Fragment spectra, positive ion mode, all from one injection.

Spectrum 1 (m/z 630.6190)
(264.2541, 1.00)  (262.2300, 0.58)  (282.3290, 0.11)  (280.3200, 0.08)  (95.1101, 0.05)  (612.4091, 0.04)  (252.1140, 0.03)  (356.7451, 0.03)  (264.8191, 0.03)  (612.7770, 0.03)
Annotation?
Best ion formula, uncertain: C42H80NO2+. This scan alone may not settle the call. tR 34.4 min.

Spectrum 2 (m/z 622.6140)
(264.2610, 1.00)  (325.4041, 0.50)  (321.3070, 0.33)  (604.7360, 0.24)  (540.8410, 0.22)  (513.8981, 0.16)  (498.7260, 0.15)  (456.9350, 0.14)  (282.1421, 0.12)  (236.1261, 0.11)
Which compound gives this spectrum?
Best ion formula, uncertain: C40H80NO3+. This scan alone may not settle the call. Much of the strong signal is not assigned to this ion. tR 34.4 min.

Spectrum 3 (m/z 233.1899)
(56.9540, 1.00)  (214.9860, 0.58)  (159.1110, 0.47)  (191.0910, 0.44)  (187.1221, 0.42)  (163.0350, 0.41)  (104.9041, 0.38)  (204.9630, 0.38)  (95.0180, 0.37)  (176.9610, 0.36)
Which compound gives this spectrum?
Unassigned. tR 34.4 min.

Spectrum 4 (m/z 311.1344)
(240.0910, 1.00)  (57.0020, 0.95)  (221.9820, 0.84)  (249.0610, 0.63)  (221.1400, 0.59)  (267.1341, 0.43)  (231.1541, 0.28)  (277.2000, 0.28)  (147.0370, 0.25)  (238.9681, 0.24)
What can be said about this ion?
Likely siloxane background ion. This scan alone may not settle the call. Estimated probability 0.93. tR 34.4 min.

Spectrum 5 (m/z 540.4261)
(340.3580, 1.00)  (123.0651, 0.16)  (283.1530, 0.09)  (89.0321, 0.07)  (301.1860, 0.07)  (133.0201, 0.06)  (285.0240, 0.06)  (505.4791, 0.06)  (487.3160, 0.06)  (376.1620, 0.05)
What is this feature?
Best ion formula, uncertain: C31H58NO6+. tR 34.4 min.

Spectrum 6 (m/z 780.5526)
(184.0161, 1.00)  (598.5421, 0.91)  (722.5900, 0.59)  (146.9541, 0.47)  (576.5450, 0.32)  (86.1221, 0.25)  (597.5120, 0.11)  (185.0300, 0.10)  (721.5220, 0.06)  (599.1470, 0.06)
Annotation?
Tentatively the lipid PC 34:2 (C42H80NO8P, [M+Na]+). This ion alone may not settle the call. Estimated probability 0.61. tR 34.4 min.

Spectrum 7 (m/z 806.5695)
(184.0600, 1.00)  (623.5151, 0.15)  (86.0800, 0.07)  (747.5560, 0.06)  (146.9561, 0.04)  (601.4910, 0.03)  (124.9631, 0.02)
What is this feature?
Likely formula C46H80NO8P ([M+H]+, ion C46H81NO8P+). Estimated probability 0.75. tR 34.4 min.
Assigned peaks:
184.0600 C8H10NO4+

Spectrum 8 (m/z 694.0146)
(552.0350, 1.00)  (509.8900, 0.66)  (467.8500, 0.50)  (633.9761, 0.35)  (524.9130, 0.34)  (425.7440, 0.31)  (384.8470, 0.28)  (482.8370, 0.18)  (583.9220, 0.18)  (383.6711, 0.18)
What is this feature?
Likely inorganic or metal-containing ion. Estimated probability 0.65. tR 34.4 min.

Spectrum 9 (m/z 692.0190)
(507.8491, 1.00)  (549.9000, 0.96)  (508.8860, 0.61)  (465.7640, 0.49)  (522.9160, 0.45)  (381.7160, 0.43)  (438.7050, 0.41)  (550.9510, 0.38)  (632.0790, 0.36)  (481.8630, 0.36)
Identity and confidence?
Likely inorganic or metal-containing ion. Estimated probability 0.65. tR 34.4 min.

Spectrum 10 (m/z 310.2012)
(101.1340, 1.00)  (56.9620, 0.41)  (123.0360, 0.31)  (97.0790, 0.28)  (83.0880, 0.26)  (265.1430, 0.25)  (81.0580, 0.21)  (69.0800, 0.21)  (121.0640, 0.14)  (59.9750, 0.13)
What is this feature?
Best ion formula, uncertain: C17H28NO4+. Much of the strong signal is not assigned to this ion. tR 34.4 min.

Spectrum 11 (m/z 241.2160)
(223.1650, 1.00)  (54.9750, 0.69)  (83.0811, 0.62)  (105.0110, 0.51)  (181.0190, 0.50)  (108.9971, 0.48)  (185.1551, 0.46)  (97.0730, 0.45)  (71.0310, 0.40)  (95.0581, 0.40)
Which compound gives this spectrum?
Best ion formula, uncertain: C15H29O2+. Much of the strong signal is not assigned to this ion. tR 34.4 min.

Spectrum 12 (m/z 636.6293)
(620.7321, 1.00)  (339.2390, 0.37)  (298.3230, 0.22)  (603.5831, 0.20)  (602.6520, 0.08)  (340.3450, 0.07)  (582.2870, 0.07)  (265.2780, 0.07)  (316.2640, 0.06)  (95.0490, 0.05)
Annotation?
Best ion formula, uncertain: C41H82NO3+. This scan alone may not settle the call. Much of the strong signal is not assigned to this ion. tR 34.4 min.

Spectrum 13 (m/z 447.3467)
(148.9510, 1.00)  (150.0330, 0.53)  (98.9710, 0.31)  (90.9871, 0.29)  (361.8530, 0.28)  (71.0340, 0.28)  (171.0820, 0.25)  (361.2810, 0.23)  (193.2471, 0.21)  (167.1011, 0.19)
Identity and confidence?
Best ion formula, uncertain: C28H47O4+. Much of the strong signal is not assigned to this ion. tR 34.4 min.

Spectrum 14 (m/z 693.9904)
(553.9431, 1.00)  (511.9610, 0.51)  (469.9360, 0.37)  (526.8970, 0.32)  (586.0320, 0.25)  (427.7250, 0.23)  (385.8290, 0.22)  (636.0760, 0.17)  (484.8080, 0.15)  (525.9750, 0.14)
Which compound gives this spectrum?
Likely inorganic or metal-containing ion. Estimated probability 0.65. tR 34.4 min.

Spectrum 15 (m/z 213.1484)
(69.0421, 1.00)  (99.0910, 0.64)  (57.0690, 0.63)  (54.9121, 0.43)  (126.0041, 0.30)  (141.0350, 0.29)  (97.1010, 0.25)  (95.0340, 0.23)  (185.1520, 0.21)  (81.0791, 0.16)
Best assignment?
Best ion formula, uncertain: C12H21O3+. Much of the strong signal is not assigned to this ion. tR 34.4 min.

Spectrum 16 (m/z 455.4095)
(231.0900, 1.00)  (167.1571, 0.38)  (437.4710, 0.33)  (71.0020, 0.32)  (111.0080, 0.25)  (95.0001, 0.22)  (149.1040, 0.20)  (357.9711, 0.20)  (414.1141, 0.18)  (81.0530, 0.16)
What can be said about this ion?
Best ion formula, uncertain: C28H55O4+. This scan alone may not settle the call. Much of the strong signal is not assigned to this ion. tR 34.4 min.

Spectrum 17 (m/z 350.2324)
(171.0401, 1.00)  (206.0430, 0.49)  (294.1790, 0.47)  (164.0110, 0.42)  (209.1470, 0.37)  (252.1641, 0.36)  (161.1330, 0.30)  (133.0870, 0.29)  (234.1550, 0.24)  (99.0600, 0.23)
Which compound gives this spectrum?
Best ion formula, uncertain: C20H32NO4+. Much of the strong signal is not assigned to this ion. tR 34.4 min.

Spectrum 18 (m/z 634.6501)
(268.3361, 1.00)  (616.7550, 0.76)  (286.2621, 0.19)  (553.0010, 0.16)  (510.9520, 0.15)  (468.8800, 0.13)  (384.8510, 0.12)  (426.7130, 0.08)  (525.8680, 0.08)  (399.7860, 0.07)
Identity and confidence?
Best ion formula, uncertain: C42H84NO2+. Much of the strong signal is not assigned to this ion. tR 34.4 min.

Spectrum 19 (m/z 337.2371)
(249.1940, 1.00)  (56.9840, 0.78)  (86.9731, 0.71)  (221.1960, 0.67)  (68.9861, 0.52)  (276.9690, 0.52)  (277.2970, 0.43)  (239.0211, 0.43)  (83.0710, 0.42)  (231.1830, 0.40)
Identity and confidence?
Best ion formula, uncertain: C20H33O4+. Much of the strong signal is not assigned to this ion. tR 34.4 min.

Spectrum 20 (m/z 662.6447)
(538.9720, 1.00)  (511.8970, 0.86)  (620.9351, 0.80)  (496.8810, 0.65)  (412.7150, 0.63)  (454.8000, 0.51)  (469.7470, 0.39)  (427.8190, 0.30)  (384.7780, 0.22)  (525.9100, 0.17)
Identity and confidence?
Likely inorganic or metal-containing ion. Estimated probability 0.65. tR 34.4 min.

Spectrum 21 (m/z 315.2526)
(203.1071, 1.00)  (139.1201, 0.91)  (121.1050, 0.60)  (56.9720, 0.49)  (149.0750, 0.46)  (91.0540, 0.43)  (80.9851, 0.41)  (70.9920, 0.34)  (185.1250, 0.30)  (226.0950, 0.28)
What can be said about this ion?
Composition C18H35O4+; not identified further. This scan alone may not settle the call. Much of the strong signal is not assigned to this ion. tR 34.4 min.

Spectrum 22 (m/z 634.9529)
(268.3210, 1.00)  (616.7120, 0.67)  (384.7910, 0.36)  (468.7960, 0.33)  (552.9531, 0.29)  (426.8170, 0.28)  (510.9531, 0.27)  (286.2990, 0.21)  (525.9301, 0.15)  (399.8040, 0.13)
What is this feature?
Likely inorganic or metal-containing ion. Estimated probability 0.65. tR 34.4 min.

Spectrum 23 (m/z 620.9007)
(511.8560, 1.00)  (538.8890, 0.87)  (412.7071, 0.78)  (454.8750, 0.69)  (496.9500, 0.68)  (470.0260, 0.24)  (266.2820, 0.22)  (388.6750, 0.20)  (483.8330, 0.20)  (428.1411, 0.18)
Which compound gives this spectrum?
Likely inorganic or metal-containing ion. Estimated probability 0.65. tR 34.4 min.

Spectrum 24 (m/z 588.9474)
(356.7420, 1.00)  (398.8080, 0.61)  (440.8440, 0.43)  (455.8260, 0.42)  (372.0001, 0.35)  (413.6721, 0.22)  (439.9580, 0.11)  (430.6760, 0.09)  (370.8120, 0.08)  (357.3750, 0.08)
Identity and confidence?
Likely inorganic or metal-containing ion. Estimated probability 0.65. tR 34.4 min.

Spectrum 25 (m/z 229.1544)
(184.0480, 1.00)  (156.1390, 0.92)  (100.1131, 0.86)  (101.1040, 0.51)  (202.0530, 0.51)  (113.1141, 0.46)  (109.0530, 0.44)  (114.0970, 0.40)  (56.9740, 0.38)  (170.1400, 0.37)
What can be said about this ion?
Best ion formula, uncertain: C11H21N2O3+. This scan alone may not settle the call. Much of the strong signal is not assigned to this ion. tR 34.5 min.

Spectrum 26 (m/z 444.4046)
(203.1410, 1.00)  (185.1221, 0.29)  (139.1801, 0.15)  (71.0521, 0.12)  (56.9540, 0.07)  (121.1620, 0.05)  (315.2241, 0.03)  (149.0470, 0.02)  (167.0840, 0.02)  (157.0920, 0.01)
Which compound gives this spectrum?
Best ion formula, uncertain: C26H54NO4+. This ion alone may not settle the call. tR 34.5 min.

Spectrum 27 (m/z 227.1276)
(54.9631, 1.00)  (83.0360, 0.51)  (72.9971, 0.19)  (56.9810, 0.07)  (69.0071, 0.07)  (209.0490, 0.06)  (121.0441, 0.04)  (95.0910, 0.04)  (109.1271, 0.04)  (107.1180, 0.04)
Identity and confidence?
Composition C12H19O4+; not identified further. This scan alone may not settle the call. Much of the strong signal is not assigned to this ion. tR 34.5 min.

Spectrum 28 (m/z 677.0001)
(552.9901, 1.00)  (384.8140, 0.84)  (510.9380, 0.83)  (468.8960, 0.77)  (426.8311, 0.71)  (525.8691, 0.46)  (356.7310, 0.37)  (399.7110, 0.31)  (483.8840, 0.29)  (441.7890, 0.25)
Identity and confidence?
Likely inorganic or metal-containing ion. Estimated probability 0.65. tR 34.5 min.

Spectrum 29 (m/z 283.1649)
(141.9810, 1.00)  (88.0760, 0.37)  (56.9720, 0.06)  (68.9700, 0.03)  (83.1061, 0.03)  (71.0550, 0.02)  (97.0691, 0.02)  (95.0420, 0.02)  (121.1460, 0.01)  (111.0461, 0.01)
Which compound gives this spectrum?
Best ion formula, uncertain: C14H23N2O4+. This scan alone may not settle the call. Much of the strong signal is not assigned to this ion. tR 34.5 min.

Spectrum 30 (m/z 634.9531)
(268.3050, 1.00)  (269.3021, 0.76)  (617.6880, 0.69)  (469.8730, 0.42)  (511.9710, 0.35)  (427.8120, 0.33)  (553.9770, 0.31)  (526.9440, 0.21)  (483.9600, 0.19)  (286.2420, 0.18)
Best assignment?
Likely inorganic or metal-containing ion. Estimated probability 0.65. tR 34.5 min.

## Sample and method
Source: Homo sapiens
Mass spectrometer: Orbitrap Eclipse
Sample: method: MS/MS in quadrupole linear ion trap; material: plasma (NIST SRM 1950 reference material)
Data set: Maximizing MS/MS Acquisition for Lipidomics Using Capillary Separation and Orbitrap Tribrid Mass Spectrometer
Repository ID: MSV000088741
